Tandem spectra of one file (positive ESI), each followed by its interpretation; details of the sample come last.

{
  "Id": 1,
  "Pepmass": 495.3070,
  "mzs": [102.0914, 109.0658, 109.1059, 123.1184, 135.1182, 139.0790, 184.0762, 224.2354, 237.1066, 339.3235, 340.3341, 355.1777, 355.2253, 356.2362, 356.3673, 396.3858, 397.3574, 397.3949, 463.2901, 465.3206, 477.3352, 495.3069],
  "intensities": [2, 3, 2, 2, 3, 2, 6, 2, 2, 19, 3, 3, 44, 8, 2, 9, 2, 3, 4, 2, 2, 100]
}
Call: Fragments with one fitting formula: 135.1182 C10H15+, 109.0658 C7H9O+. Formula: undetermined. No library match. tR 7.9 min.

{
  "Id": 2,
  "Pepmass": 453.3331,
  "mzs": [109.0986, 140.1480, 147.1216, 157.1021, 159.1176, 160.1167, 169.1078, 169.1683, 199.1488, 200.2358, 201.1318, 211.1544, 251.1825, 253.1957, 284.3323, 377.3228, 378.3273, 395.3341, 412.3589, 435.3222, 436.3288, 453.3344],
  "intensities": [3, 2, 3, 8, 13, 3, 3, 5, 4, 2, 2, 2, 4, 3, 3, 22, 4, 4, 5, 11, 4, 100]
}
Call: Fragments with one fitting formula: 159.1176 C12H15+, 157.1021 C12H13+. Formula candidates: C28H46NaO3+ (54% of fragment height). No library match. tR 8.1 min.

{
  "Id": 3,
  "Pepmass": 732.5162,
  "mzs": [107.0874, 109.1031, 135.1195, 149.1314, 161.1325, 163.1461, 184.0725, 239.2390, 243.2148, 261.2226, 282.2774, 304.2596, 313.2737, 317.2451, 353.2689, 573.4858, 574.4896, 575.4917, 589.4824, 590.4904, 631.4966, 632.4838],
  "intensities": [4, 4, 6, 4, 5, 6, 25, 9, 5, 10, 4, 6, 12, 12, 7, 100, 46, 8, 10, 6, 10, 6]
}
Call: Tentative composition C39H75NO9P+. tR 8.2 min.

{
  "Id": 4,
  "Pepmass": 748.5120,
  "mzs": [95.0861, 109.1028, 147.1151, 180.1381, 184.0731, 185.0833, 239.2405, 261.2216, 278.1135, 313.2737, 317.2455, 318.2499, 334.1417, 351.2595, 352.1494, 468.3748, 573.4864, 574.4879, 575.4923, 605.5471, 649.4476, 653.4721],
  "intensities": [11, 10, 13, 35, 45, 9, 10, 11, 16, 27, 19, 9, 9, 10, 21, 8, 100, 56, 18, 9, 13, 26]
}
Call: Tentative composition C39H75NO10P+. tR 8.2 min.
Peak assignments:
  95.0861 C7H11+
  180.1381 C11H18NO+
  184.0731 C5H15NO4P+
  261.2216 C18H29O+
  313.2737 C19H37O3+
  334.1417 C14H25NO6P+
  573.4864 C37H65O4+ (C2H10NO6P lost)
  574.4879 C36H64NO4+ (C3H11O6P lost)
  649.4476 C34H66O9P+ (C5H9NO lost)

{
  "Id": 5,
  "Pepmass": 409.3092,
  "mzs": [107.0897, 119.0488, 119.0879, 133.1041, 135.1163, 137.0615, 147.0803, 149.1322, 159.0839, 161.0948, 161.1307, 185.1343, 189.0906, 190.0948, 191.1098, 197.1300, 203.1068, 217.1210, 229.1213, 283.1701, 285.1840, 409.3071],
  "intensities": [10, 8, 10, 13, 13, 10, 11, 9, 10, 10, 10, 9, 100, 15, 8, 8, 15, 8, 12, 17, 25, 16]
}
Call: Formula candidates: C20H45N2O4S+ (64% of fragment height). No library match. tR 8.2 min.

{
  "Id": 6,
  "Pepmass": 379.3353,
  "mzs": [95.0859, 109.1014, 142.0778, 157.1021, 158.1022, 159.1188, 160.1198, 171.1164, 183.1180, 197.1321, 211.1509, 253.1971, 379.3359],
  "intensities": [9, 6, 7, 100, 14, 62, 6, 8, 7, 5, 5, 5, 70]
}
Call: Tentative composition C28H43+. tR 8.3 min.
Possible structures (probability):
  Cc1c2c(cc3c1CCC1(C)C3CCC1C(C)CCC(C)C(C)C)CC(O)CC2 as [M+H-H2O]+: 0.07
  Cc1c2c(cc3c1CCC1(C)C3CCC1C(C)CCC(C)C(C)C)CCC=C2 as [M+H]+: 0.06
  none of these: 0.87
Peak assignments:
  95.0859 C7H11+
  109.1014 C8H13+
  157.1021 C12H13+
  171.1164 C13H15+
  183.1180 C14H15+ (C14H28 lost)
  197.1321 C15H17+ (C13H26 lost)
  253.1971 C19H25+ (C9H18 lost)
  379.3359 C28H43+ precursor

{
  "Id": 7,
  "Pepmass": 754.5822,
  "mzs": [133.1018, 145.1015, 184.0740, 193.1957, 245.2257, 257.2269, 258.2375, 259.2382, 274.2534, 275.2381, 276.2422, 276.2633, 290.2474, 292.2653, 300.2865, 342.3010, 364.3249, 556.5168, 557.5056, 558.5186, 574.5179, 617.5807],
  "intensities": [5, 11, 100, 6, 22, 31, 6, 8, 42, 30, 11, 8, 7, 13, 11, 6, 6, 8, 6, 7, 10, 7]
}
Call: Fragments with one fitting formula: 145.1015 C11H13+, 133.1018 C10H13+. Formula: undetermined. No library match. tR 8.5 min.

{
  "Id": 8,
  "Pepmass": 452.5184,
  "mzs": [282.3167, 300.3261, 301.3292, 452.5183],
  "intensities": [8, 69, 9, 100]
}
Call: Tentative composition C31H66N+. tR 9.1 min.

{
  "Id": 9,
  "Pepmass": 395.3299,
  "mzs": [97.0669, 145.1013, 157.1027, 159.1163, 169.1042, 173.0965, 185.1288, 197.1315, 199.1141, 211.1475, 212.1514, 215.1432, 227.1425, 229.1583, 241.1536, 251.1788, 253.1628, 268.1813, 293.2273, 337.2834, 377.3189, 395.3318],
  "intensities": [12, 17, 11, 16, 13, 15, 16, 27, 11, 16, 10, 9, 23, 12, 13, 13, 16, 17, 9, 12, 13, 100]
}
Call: Tentative composition C28H43O+. tR 9.2 min.

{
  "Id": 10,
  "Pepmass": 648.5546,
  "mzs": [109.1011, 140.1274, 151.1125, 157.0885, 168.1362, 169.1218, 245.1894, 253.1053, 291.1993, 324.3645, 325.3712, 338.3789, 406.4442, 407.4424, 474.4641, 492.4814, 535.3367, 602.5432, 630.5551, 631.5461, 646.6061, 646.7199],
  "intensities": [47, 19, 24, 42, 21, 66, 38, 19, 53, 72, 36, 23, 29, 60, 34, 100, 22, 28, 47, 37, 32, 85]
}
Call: Tentative composition C40H74NO5+. tR 10.1 min.
Peak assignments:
  109.1011 C8H13+
  151.1125 C10H15O+
  157.0885 C11H11N+•
  169.1218 C10H17O2+
  245.1894 C17H25O+
  291.1993 C21H25N+•
  324.3645 C22H46N+
  338.3789 C23H48N+
  406.4442 C28H56N+
  492.4814 C32H62NO2+ (C8H12O3 lost)

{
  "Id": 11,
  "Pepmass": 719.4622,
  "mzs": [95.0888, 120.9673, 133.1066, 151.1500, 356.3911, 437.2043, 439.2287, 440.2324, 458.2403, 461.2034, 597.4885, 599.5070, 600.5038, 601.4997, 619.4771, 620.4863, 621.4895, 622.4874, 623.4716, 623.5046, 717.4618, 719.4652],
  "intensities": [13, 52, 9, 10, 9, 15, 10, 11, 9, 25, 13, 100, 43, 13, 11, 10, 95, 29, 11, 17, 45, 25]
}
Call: Tentative composition C39H69NaO8P+. Another ion of the same compound would help confirm this. tR 10.8 min.

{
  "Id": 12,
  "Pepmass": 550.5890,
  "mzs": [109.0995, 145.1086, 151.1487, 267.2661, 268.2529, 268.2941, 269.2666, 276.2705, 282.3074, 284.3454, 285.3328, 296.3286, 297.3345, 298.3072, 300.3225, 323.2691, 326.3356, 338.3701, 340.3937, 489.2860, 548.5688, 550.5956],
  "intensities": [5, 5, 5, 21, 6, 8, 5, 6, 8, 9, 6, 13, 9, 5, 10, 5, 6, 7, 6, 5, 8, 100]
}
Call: Tentative composition C37H76NO+. A better scan would help confirm this. tR 11.2 min.

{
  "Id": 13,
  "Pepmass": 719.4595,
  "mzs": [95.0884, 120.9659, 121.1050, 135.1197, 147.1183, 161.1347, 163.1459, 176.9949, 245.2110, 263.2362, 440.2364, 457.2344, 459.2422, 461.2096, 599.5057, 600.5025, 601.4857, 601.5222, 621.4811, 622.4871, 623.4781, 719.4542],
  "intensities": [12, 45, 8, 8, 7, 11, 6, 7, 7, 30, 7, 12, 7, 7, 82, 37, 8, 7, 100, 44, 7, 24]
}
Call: Tentative composition C39H69NaO8P+. A better scan would help confirm this. tR 11.6 min.

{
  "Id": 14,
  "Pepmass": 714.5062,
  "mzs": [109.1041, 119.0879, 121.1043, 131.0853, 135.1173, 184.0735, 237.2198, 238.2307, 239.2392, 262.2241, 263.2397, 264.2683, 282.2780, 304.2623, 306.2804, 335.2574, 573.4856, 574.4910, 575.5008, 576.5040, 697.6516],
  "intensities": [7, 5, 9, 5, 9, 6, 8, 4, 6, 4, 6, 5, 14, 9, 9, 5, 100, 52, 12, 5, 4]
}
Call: Ion formula C39H73NO8P+; adduct and structure open. tR 12.2 min.

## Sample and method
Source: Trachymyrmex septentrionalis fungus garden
MS platform: maXis
Study design: Fungus garden of the leafcutter-like ant Trachymyrmex septentrionalis was deconstructed into fungus garden samples, corn flour substrate, ant trash and ants. Extracts were profiled by LC-MS/MS to map the chemistry of each component.
Run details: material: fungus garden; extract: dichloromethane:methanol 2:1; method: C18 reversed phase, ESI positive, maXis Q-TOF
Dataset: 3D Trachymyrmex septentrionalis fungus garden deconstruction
